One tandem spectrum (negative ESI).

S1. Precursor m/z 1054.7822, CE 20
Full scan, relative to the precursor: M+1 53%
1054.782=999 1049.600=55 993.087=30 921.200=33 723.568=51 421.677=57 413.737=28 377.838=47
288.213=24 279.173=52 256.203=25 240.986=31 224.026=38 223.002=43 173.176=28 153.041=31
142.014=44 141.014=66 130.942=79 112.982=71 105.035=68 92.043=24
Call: Small ions: 173.176 C8H21N4-, 142.014 C5H4NO4-. RT 736 s.

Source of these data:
Organism listed for the study: Mesocricetus auratus
Mass spectrometer: Agilent 6545 QTOF
Sample metadata: chromatography: Reversed phase; Agilent InfinityLab Poroshell 120 EC-C18 (100 x 3mm,2.7um); material: Brain
Title: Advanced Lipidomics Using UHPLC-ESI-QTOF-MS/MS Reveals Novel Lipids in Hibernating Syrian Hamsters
